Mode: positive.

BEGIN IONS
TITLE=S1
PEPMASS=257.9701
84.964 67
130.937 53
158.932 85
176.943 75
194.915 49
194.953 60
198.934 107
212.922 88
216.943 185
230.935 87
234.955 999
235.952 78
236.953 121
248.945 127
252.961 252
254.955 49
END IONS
Likely inorganic or metal-containing ion. Elutes at 0.0 min.

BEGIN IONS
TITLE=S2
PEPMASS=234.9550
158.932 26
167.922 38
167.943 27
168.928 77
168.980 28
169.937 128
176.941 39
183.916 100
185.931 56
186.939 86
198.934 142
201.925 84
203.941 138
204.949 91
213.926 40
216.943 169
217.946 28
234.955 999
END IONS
Likely inorganic or metal-containing ion. Elutes at 0.0 min.

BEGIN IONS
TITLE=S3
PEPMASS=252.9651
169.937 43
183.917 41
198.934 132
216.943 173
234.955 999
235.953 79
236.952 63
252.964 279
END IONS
Likely inorganic or metal-containing ion. Elutes at 0.1 min.

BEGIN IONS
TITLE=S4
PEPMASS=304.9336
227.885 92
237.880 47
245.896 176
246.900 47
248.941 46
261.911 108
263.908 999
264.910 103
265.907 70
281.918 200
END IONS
Likely inorganic or metal-containing ion. Elutes at 0.1 min.

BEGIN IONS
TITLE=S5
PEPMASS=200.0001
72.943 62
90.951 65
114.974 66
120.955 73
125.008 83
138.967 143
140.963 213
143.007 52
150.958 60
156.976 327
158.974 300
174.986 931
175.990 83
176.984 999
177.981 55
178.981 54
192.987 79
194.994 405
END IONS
Likely inorganic or metal-containing ion. Elutes at 0.1 min.

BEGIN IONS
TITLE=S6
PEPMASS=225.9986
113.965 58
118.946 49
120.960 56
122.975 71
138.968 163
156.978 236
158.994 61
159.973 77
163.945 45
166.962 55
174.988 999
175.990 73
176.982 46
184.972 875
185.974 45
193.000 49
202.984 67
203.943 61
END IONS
Likely inorganic or metal-containing ion. Elutes at 0.1 min.

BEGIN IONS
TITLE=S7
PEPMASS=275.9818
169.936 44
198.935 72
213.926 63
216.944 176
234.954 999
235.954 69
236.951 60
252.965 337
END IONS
Likely inorganic or metal-containing ion. Elutes at 0.2 min.

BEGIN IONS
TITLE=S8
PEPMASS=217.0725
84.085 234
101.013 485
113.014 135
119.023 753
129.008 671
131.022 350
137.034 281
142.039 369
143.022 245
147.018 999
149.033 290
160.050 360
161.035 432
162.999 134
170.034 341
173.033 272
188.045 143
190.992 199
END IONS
Probably not a sample metabolite as such: calcium adduct ion, CaC4H16N3O3Na+. Elutes at 0.3 min.

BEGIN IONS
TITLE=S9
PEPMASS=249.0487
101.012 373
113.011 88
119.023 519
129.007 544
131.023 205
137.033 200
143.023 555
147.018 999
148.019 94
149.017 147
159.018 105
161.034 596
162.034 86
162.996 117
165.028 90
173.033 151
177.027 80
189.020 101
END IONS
Probably not a sample metabolite as such: calcium adduct ion, CaC11H14N2Cl+. Elutes at 0.3 min.

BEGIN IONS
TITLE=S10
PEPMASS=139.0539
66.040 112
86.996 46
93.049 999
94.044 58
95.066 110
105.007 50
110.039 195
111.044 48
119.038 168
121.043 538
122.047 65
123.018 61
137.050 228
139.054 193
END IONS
Ranked ion formulas (unconfirmed): C3H11N2O2S+ (30% of fragment height). Top candidate: [M+H]+ of C3H10N2O2S. Under C3H11N2O2S+: main product ions: 121.043 C3H9N2OS+, 93.049 C2H9N2S+. Neutral losses: H2O to 121.043, CH2O2 to 93.049. Elutes at 0.4 min.

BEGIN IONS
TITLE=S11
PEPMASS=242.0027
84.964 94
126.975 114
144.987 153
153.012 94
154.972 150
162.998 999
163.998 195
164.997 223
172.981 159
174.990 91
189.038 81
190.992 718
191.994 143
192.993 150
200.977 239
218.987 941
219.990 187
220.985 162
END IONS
Likely inorganic or metal-containing ion. Elutes at 0.4 min.

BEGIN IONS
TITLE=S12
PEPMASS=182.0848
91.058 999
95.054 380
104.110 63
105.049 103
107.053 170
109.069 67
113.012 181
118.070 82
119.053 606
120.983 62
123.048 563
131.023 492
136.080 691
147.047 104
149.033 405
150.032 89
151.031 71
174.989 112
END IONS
Ranked ion formulas (unconfirmed): C6H16NO3S+ (47% of fragment height). Neutral losses: H2O + NH3 to 147.047, CH2O2 to 136.080, C2H5NO2 to 107.053. Elutes at 0.4 min.

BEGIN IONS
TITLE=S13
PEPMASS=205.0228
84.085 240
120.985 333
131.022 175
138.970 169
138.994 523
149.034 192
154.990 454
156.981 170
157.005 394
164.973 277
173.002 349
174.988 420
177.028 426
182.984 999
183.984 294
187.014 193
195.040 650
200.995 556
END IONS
Probably not a sample metabolite as such: iron adduct ion, FeC6H15NOS+. Elutes at 0.4 min.

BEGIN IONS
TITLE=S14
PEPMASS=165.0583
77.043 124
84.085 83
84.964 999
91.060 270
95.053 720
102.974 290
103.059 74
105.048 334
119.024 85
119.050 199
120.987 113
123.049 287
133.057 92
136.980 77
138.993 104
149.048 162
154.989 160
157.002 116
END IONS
Likely inorganic or metal-containing ion. A better scan would help confirm this. Elutes at 0.5 min.

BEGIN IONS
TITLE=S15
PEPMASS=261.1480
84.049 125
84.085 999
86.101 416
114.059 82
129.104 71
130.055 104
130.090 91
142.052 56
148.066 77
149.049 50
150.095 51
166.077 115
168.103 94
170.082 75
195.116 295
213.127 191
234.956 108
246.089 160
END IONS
Tentative composition C11H21N2O5+. A better scan would help confirm this. Some main peaks are unassigned, so the spectrum may be mixed. Elutes at 0.6 min.

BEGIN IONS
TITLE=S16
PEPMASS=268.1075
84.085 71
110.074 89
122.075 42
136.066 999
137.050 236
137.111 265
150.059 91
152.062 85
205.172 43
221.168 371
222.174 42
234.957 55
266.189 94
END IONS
Tentative composition C10H14N5O4+. A better scan would help confirm this. Some main peaks are unassigned, so the spectrum may be mixed. Elutes at 0.6 min.

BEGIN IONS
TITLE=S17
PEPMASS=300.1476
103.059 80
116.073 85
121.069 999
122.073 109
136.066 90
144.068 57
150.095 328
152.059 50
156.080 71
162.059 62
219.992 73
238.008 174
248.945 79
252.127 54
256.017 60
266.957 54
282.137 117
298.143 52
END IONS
Tentative composition C14H22NO6+. A better scan would help confirm this. Elutes at 0.7 min.

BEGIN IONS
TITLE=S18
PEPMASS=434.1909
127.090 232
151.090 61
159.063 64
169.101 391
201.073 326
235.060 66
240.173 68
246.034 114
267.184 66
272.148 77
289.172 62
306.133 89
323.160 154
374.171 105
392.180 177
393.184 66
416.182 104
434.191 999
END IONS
Ion C17H32N5O4S2+, likely [M+H]+ of C17H31N5O4S2; structure open. Elutes at 0.8 min.
Peaks: m/z 169.101 C13H13+; m/z 240.173 C12H22N3O2+; m/z 267.184 C13H23N4O2+; m/z 289.172 C12H25N4O2S+; m/z 306.133 C12H24N3O2S2+; m/z 374.171 C15H28N5O2S2+ (loss of C2H4O2); m/z 392.180 C15H30N5O3S2+ (loss of C2H2O); m/z 416.182 C17H30N5O3S2+ (loss of H2O); m/z 434.191 precursor

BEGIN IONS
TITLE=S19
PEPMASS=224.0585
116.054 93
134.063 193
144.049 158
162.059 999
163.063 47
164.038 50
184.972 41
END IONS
Tentative composition C7H14NO5S+. Another ion of the same compound would help confirm this. Elutes at 0.8 min.
Peaks: m/z 116.054 C5H10NS+; m/z 134.063 C5H12NOS+ (loss of C2H2O4); m/z 144.049 C6H10NOS+ (loss of CH4O4); m/z 162.059 C6H12NO2S+ (loss of CH2O3); m/z 164.038 C5H10NO3S+ (loss of C2H4O2)

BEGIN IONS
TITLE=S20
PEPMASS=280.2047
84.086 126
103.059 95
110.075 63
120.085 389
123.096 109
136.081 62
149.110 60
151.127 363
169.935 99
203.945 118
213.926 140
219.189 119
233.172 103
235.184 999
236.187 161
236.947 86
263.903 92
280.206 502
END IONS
Tentative composition C15H26N3O2+. A better scan would help confirm this. Some main peaks are unassigned, so the spectrum may be mixed. Elutes at 0.9 min.

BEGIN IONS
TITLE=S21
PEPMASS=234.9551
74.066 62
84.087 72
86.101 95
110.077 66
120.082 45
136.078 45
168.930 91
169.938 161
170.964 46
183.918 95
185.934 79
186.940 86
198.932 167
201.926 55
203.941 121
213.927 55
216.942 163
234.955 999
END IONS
Likely inorganic or metal-containing ion. Elutes at 0.9 min.

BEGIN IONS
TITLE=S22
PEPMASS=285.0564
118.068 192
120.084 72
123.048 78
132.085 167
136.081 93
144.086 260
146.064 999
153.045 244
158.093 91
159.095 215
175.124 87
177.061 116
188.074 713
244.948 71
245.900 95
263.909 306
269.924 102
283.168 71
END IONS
Ion formula C11H13N2O5S+; adduct and structure open. Some main peaks are unassigned, so the spectrum may be mixed. Elutes at 1.0 min.

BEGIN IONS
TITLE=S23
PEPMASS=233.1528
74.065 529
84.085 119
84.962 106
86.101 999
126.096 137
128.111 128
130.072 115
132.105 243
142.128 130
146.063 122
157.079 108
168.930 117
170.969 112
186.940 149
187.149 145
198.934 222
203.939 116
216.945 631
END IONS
Tentative composition C10H21N2O4+. A better scan would help confirm this. Some main peaks are unassigned, so the spectrum may be mixed. Elutes at 1.0 min.

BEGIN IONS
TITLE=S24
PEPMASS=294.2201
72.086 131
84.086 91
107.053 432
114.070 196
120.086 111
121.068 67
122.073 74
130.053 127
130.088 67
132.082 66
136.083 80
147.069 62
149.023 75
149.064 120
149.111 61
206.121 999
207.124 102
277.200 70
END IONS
Tentative composition C16H28N3O2+. A better scan would help confirm this. Some main peaks are unassigned, so the spectrum may be mixed. Elutes at 1.0 min.

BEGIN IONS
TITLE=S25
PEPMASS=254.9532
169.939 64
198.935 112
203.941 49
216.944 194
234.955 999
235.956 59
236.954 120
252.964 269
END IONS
Likely inorganic or metal-containing ion. Elutes at 1.1 min.

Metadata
Sample origin: Mus musculus
Acquired on: impact
Run details: infection phase: post; extract: 50% methanol; method: LC-MS C18 positive ESI, maXis Impact; latitude and longitude as deposited: 32.84 N, 117.26 W; time: day 28 post-infection; treatment: Trypanosoma cruzi infection (CL+Luc); material: feces; health: Chagas disease (infected)
Tags: Chagas, fecal, Trypanosoma cruzi
Repository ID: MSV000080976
